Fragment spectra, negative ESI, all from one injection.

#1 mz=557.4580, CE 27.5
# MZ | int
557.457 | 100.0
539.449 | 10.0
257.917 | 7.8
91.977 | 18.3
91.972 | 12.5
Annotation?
Best ion formula, uncertain: C36H61O4-. RT 6.7 min.

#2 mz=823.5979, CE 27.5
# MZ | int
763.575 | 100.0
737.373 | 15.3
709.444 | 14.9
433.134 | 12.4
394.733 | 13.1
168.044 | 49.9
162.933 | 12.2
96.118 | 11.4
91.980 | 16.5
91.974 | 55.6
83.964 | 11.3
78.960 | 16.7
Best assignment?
Best ion formula, uncertain: C46H84N2O8P-. (p = 0.65). RT 8.1 min.
Annotated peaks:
- 78.960 O3P-
- 168.044 C4H11NO4P-
- 763.575 C44H80N2O6P- loss of C2H4O2

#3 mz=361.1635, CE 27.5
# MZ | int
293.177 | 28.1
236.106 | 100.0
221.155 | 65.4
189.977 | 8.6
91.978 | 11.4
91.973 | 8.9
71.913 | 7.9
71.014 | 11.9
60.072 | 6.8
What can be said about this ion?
Ion C18H26NaO6-, likely [M-H+HCOONa]- of C17H26O4; structure open. This ion alone may not settle the call. (p = 0.88). RT 8.2 min.
Annotated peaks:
- 71.014 C3H3O2-
- 221.155 C14H21O2-
- 293.177 C17H25O4- loss of CHNaO2

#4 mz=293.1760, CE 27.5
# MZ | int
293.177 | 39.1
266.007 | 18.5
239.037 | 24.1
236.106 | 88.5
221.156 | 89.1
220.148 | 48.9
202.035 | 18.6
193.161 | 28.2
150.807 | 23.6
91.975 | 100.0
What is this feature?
Ion C17H25O4-, likely [M-H]- of C17H26O4; structure open. (p = 0.95). RT 8.2 min.
Chance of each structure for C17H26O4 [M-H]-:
- CC(C)(C)C1=CC(O)(CCC(=O)O)C=C(C(C)(C)C)C1=O 0.09
- CCOC(=O)C1=CC(O)(C(C)(C)C)C(=O)C(C(C)(C)C)=C1 0.03
- none of these 0.88
Annotated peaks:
- 193.161 C13H21O-
- 221.156 C14H21O2- loss of C3H4O2
- 293.177 C17H25O4- (precursor)

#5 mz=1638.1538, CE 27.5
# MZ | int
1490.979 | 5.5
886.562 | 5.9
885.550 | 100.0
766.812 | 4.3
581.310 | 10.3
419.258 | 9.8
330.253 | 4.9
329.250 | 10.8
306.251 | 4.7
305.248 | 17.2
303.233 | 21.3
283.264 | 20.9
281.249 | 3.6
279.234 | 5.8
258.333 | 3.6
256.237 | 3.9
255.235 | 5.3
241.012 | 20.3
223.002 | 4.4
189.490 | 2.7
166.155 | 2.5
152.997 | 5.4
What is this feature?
Best ion formula, uncertain: C94H163N2O16P2-. This ion alone may not settle the call. Much of the strong signal is not assigned to this ion. RT 9.7 min.

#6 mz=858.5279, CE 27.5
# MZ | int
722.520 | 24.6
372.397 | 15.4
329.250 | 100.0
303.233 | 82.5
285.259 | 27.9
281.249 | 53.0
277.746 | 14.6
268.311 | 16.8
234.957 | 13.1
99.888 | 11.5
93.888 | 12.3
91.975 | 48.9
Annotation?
Probably PE 42:9, C47H76NO8P, as [M+HCOO]-. (p = 0.88). RT 10.1 min.
Annotated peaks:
- 281.249 C18H33O2-
- 285.259 C21H33-
- 303.233 C20H31O2-
- 329.250 C22H33O2-

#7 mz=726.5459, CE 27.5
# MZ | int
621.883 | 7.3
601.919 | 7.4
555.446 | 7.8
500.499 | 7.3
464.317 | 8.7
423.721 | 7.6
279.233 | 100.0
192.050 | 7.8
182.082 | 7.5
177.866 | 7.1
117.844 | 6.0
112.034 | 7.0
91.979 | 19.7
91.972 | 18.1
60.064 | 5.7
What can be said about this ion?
Tentatively the lipid PE O-36:3 (C41H78NO7P, [M-H]-). A better scan would help confirm this. (p = 0.67). RT 10.1 min.
Annotated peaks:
- 182.082 C9H12NO3-
- 279.233 C18H31O2-
- 464.317 C23H47NO6P-

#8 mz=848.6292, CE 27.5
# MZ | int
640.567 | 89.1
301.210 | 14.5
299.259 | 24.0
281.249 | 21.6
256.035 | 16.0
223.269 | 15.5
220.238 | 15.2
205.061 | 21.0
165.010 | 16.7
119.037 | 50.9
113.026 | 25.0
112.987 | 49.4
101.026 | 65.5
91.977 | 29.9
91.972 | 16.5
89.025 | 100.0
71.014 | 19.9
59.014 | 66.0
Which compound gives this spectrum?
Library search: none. Formula: undetermined. Small ions: 89.025 C3H5O3-, 71.014 C3H3O2-, 59.014 C2H3O2-. RT 10.4 min.

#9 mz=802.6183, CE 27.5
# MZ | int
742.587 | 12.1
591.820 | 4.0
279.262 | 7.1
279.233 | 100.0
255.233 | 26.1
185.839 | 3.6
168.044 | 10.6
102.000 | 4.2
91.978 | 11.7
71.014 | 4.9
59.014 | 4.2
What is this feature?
Tentatively the lipid SM 38:2;O2 (C43H85N2O6P, [M+HCOO]-). What was isolated is the M+1 isotope of that ion. (p = 0.53) The spectrum may be mixed. RT 10.5 min.

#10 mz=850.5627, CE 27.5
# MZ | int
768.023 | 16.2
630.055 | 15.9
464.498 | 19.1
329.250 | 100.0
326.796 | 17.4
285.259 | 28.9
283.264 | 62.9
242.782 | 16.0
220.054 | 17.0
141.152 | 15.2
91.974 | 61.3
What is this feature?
Best ion formula, uncertain: C45H82NNaO10P-. This ion alone may not settle the call. (p = 0.57). RT 11.2 min.
Annotated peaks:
- 283.264 C18H35O2-

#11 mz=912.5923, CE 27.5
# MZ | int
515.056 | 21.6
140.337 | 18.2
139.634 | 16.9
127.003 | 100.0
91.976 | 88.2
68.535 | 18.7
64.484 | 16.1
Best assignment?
Best ion formula, uncertain: C47H88NNaO12P-. This ion alone may not settle the call. (p = 0.70). RT 11.3 min.

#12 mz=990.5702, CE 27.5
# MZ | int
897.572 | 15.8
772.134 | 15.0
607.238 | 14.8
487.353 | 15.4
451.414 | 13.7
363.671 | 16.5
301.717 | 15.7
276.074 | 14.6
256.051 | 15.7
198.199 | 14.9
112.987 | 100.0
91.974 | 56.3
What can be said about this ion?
Best ion formula, uncertain: C51H86NNaO14P-. This ion alone may not settle the call. (p = 0.52). RT 11.5 min.
Annotated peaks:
- 276.074 C10H14NO8-

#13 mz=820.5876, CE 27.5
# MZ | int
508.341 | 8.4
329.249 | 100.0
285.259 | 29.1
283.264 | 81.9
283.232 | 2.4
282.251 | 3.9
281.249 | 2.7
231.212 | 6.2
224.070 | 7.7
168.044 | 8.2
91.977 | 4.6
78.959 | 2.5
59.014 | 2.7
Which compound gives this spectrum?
Ion C47H83NO8P-, likely [M-H]- of C47H84NO8P; structure open. Likely class: Glycerophospholipids. (p = 0.96). RT 11.7 min.
Chance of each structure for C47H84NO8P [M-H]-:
- CCCCCC=CCC=CCC=CCC=CCC=CCCC(=O)OCC(COP(=O)(O)OCCN(C)C)OC(=O)CCCCCCCCCCCCCCCCC 0.22
- CCCCCC=CCC=CCC=CCC=CCC=CCCC(=O)OC(COC(=O)CCCCCCCCCCCCCCCCC)COP(=O)(O)OCCN(C)C 0.17
- none of these 0.61
Annotated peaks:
- 168.044 C4H11NO4P-
- 224.070 C7H15NO5P-
- 231.212 C17H27-
- 283.264 C18H35O2-
- 285.259 C21H33-
- 329.249 C22H33O2-
- 508.341 C25H51NO7P-

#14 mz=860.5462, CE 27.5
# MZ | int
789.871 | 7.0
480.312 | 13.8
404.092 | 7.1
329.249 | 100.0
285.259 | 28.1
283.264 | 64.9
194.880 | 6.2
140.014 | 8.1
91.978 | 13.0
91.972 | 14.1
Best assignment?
Probably PE 40:5, C45H80NO8P, as [M-H+HCOONa]-. This ion alone may not settle the call. (p = 0.79). RT 12.2 min.
Annotated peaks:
- 283.264 C18H35O2-

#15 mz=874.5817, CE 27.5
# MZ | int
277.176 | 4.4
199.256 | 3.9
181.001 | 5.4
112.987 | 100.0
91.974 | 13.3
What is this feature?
Tentatively the lipid PS 38:2 (C44H82NO10P, [M+CH3COO]-). (p = 0.53). RT 12.7 min.
Annotated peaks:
- 112.987 C4HO4-
- 181.001 C4H5O8-

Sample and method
Organism or sample type: Mus musculus
MS platform: Thermo Q Exactive Orbitrap
Material: blood plasma
Treatment: dimethyl fumarate
Medium: high-fat diet
Sample: sample source: Plasma; diet: HFD; chromatography: Reversed phase; Thermo Acclaim C30 (150 x 2.1mm,3um)
Dataset: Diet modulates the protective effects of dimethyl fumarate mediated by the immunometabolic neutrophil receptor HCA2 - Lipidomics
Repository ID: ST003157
